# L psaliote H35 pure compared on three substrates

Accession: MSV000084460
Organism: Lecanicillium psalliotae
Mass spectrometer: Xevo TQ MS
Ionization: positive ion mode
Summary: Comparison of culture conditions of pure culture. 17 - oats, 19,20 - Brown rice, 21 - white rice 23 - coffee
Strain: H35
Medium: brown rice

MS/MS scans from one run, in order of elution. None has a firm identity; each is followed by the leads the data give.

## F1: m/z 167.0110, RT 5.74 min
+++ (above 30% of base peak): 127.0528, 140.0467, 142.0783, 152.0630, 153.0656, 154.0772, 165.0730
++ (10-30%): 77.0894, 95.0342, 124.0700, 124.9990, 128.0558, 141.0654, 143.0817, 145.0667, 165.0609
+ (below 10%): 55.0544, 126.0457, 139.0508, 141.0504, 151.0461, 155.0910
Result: Low-mass fragments fit 55.0544 C4H7+.

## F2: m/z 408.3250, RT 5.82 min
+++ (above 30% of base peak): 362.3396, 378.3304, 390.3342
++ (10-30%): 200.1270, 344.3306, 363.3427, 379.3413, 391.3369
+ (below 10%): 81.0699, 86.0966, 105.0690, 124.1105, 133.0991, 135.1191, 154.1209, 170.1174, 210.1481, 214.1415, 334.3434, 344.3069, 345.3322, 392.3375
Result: Tentative composition C21H47NO4P+.

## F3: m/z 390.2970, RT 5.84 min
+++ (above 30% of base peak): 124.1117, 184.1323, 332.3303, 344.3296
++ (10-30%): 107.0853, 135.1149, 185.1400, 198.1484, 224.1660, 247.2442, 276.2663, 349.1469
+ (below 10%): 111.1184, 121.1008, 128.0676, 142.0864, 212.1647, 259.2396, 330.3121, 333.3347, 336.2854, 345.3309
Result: Low-mass fragments fit 142.0864 C7H12NO2+, 124.1117 C8H14N+, 121.1008 C9H13+, 107.0853 C8H11+.

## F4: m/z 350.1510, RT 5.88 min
+++ (above 30% of base peak): 195.0554 [C12H7N2O+], 251.1173 [C16H15N2O+ (loss of C4H5NO2)], 279.1124 [C17H15N2O2+ (loss of C3H5NO)]
++ (10-30%): 252.1208, 269.1282 [C16H17N2O2+ (loss of C4H3NO)]
+ (below 10%): 81.0737, 147.1136, 157.1003, 161.1313, 167.0603 [C11H7N2+], 196.0543, 196.0670, 224.1054, 234.0964, 236.0944, 237.1040, 265.0970, 277.2130, 278.2160, 280.1149, 297.1229 [C17H17N2O3+ (loss of C3H3N)], 332.1744
Result: Tentative composition C20H20N3O3+.
Structure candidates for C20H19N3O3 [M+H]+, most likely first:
- 11% CC(C)=CCc1cc2[nH]c3c(C(=O)C4=NCCO4)nccc3c2cc1O (in silico)
- 89% none of these

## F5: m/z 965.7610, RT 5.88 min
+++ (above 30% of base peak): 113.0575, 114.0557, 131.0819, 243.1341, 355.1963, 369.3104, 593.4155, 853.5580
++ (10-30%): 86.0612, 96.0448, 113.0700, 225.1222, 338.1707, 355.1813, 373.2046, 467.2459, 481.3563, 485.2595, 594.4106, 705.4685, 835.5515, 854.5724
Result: Low-mass fragments fit 131.0819 C5H11N2O2+, 114.0557 C5H8NO2+, 96.0448 C5H6NO+.

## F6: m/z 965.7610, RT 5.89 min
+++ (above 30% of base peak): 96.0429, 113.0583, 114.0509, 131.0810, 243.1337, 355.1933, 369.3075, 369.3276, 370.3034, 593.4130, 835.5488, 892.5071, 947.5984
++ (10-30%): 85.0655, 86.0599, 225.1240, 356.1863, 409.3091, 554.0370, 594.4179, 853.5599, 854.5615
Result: Low-mass fragments fit 86.0599 C4H8NO+, 85.0655 C5H9O+.

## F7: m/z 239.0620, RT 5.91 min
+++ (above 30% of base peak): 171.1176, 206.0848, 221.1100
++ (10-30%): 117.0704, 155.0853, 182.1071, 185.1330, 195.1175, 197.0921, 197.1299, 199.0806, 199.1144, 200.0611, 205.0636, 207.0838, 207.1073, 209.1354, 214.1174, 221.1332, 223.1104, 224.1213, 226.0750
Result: Not annotated.

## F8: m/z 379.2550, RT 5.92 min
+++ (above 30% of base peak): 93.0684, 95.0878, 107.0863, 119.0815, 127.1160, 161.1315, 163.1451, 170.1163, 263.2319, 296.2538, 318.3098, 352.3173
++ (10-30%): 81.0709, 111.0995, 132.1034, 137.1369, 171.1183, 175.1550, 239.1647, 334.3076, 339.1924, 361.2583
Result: Low-mass fragments fit 119.0815 C4H11N2O2+, 107.0863 C8H11+.

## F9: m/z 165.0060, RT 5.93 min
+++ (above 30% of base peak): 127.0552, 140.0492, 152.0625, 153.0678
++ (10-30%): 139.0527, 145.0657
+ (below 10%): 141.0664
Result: No annotation.

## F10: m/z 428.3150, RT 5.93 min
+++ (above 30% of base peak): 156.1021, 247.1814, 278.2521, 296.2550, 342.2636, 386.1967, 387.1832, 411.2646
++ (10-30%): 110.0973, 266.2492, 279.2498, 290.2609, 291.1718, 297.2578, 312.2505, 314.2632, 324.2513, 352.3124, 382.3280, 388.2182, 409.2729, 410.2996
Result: Low-mass fragments fit 156.1021 C8H14NO2+, 110.0973 C7H12N+.

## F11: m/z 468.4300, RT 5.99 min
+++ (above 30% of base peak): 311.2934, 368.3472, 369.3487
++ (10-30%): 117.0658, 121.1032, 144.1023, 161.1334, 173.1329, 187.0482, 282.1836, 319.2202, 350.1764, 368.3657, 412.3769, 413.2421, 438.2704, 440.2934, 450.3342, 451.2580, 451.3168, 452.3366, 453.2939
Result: Low-mass fragments fit 173.1329 C13H17+, 161.1334 C12H17+, 144.1023 C7H14NO2+, 117.0658 C4H9N2O2+.

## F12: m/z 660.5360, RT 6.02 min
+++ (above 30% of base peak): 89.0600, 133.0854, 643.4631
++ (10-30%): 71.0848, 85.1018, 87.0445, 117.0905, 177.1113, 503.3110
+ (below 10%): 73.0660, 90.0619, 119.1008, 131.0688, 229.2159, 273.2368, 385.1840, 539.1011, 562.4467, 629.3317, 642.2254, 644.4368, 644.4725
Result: Low-mass fragments fit 89.0600 C4H9O2+, 87.0445 C4H7O2+, 85.1018 C6H13+. Possible markers: 89.0600 (polyethylene glycol unit).

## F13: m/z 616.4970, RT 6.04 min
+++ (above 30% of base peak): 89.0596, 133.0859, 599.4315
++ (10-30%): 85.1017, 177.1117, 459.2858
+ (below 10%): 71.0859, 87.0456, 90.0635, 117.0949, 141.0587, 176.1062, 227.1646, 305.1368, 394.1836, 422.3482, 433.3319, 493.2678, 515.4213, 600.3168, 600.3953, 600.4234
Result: Low-mass fragments fit 89.0596 C4H9O2+, 85.1017 C6H13+, 71.0859 C5H11+. Possible markers: 89.0596 (polyethylene glycol unit).

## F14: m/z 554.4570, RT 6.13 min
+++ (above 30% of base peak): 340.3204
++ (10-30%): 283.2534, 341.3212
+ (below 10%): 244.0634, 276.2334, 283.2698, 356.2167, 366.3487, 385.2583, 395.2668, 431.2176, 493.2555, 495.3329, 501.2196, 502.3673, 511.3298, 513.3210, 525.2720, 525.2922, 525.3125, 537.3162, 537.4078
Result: Ranked ion formulas (unconfirmed): C36H60NO3+ 0.11.

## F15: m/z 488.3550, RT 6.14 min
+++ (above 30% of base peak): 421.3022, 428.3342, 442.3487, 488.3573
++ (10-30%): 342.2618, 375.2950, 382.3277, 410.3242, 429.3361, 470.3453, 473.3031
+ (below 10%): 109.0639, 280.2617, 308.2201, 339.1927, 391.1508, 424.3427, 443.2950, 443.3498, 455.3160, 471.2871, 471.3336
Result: Losses from the precursor: H2O to 470.3453, CH2O2 to 442.3487, C2H4O2 to 428.3342.

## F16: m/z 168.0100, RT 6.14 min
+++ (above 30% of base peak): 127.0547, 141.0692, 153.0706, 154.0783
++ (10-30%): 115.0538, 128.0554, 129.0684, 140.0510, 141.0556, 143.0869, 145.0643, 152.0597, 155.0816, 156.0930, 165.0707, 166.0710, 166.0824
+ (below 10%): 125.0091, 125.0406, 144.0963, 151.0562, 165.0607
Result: Unassigned.

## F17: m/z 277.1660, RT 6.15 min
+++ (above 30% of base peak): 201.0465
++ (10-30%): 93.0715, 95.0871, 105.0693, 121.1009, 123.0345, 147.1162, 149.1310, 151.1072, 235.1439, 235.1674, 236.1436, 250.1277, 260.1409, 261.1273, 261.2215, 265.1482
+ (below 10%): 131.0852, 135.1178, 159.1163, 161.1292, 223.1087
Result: Low-mass fragments fit 161.1292 C7H17N2O2+, 131.0852 C10H11+, 121.1009 C9H13+.

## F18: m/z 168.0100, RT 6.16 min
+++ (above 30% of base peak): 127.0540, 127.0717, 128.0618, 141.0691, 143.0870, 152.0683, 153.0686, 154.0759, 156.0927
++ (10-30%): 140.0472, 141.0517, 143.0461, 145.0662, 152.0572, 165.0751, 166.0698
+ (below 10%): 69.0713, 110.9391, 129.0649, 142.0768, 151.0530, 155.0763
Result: Unassigned.

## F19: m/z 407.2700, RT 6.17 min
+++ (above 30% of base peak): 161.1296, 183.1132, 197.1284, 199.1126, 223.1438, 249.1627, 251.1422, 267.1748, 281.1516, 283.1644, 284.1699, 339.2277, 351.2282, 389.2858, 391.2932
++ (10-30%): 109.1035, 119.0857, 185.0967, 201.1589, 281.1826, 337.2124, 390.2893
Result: Low-mass fragments fit 119.0857 C9H11+.

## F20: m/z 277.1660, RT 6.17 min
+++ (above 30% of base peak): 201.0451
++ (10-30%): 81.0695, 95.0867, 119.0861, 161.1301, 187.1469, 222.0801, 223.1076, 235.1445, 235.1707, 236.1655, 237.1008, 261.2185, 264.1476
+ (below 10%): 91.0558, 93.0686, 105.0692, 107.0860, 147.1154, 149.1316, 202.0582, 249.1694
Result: Tentative composition C13H25O6+. The call may need more than this one scan.

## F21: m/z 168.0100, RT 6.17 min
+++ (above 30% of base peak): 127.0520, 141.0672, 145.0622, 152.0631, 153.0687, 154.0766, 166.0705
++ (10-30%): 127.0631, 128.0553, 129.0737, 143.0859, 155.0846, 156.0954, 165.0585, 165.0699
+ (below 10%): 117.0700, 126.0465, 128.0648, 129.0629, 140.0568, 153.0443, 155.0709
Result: Unassigned.

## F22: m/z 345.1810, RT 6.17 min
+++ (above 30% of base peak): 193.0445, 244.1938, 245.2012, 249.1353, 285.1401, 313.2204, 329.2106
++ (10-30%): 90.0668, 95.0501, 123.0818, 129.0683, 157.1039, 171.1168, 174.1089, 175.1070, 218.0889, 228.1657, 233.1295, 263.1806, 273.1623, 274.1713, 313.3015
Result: Low-mass fragments fit 171.1168 C13H15+, 95.0501 C6H7O+.
